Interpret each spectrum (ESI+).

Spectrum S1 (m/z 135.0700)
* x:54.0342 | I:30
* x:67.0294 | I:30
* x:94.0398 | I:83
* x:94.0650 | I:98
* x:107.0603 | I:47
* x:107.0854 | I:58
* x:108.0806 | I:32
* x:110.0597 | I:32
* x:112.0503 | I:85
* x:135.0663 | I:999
No confident formula. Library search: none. RT = 824 s

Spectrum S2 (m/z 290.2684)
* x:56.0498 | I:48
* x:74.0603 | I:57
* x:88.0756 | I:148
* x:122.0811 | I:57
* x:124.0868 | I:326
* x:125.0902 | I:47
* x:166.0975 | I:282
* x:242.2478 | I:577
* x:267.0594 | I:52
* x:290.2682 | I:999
Best ion formula, uncertain: C16H36NO3+. Confidence 0.75. RT = 836 s.
Peak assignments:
  m/z 56.0498 C3H6N+
  m/z 74.0603 C3H8NO+
  m/z 88.0756 C4H10NO+
  m/z 122.0811 C4H12NO3+
  m/z 242.2478 C15H32NO+ (CH4O2 lost)
  m/z 290.2682 precursor
Ranked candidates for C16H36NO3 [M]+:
  dodecyl-hydroxy-bis(2-hydroxyethyl)azanium, CCCCCCCCCCCC[N+](O)(CCO)CCO, p=30%
  CCCCCCCCCCCC[N+](CO)(CO)CCO (in silico), p=7%
  something else, p=63%

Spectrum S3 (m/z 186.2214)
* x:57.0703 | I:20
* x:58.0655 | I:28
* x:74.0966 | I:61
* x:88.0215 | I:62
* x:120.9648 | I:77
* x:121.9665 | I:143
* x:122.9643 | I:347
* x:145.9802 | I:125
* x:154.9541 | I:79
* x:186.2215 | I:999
Best ion formula, uncertain: C12H28N+. RT = 834 s

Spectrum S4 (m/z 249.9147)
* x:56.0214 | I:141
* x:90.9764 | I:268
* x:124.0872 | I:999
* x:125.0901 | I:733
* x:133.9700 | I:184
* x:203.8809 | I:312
Reads as inorganic or metal-containing ion. A better scan would help confirm this. Confidence 0.78. RT = 834 s

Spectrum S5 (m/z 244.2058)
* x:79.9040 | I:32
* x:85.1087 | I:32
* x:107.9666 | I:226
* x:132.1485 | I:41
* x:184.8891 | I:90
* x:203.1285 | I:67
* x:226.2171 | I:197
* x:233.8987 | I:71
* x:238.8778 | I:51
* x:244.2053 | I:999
Best ion formula, uncertain: C17H26N+. RT = 834 s

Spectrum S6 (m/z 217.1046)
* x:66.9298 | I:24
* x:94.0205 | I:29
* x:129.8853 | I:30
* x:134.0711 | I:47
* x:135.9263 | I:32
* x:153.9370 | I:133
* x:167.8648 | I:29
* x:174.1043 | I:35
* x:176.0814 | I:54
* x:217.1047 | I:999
Reads as inorganic or metal-containing ion. A better scan would help confirm this. Confidence 0.78. RT = 822 s

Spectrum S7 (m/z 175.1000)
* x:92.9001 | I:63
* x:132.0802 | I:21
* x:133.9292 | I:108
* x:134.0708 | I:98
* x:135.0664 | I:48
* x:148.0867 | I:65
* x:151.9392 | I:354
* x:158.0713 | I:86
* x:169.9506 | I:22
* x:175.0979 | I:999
No confident formula. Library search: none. RT = 834 s

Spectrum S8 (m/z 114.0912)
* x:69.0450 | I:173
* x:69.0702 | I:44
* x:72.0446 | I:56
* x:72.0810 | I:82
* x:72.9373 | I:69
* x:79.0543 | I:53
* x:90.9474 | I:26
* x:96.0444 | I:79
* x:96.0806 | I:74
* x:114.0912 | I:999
Likely formula C6H11NO ([M+H]+, ion C6H12NO+). Confidence 0.84. RT = 825 s.
Peak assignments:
  m/z 69.0702 C5H9+ (CH3NO lost)
  m/z 72.0446 C3H6NO+ (C3H6 lost)
  m/z 72.0810 C4H10N+ (C2H2O lost)
  m/z 79.0543 C6H7+ (H2O + NH3 lost)
  m/z 96.0806 C6H10N+ (H2O lost)
  m/z 114.0912 precursor
Ranked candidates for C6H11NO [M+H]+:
  Caprolactam, OC1=NCCCCC1, p=18%
  3-iminohexan-2-one, CCCC(=N)C(C)=O, p=11%
  1-imino-4-methylpentan-2-one, CC(C)CC(=O)C=N, p=3%
  something else, p=68%

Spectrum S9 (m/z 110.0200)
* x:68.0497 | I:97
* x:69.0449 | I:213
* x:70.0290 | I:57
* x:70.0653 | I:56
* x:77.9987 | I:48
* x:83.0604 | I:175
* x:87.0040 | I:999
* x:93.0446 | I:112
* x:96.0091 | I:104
No confident formula. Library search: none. RT = 828 s

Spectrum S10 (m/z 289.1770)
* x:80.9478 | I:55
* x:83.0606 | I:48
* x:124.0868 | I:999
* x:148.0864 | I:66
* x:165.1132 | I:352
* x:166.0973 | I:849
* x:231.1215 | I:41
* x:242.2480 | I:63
Likely formula C14H20N6O ([M+H]+, ion C14H21N6O+). A better scan would help confirm this. Confidence 0.85. RT = 836 s.
Peak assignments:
  m/z 83.0606 C4H7N2+
  m/z 124.0868 C6H10N3+
  m/z 148.0864 C8H10N3+
  m/z 165.1132 C8H13N4+
  m/z 166.0973 C8H12N3O+

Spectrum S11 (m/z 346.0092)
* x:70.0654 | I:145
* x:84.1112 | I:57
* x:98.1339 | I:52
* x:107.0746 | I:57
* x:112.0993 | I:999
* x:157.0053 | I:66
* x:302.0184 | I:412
Mass differences fit CO2 to 302.0184. No confident formula. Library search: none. RT = 838 s

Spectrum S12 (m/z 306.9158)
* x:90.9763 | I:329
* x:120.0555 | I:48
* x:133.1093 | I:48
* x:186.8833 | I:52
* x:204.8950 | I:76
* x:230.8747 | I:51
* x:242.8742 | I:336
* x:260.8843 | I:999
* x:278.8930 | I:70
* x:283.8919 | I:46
Reads as inorganic or metal-containing ion. Confidence 0.80. RT = 839 s

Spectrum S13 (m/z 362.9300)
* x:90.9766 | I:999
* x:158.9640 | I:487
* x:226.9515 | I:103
Likely salt cluster ion: C2H9O10SNa6+. Confidence 0.97. RT = 831 s

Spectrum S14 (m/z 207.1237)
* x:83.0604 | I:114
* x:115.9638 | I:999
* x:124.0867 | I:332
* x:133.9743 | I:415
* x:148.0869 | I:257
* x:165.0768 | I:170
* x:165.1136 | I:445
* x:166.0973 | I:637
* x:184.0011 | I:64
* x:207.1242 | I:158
Ion formula C10H15N4O+; adduct and structure open. Confidence 0.95. RT = 823 s.
Peak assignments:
  m/z 83.0604 C4H7N2+
  m/z 124.0867 C6H10N3+ (C4H5NO lost)
  m/z 148.0869 C8H10N3+ (C2H5NO lost)
  m/z 165.0768 C7H9N4O+ (C3H6 lost)
  m/z 165.1136 C8H13N4+ (C2H2O lost)
  m/z 166.0973 C8H12N3O+ (C2H3N lost)
  m/z 207.1242 precursor

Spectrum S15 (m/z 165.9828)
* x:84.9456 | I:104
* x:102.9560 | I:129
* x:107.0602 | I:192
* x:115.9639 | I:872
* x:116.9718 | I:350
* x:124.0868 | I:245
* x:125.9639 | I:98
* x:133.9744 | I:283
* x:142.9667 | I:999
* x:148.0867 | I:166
Reads as inorganic or metal-containing ion. Confidence 0.80. RT = 840 s

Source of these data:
Instrument: Q Exactive
Study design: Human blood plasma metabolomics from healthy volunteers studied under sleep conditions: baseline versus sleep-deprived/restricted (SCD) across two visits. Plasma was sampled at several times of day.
Run type: blank
Method: C18 positive mode Q Exactive
Project: ONR Primary - Human-Plasma
Accession: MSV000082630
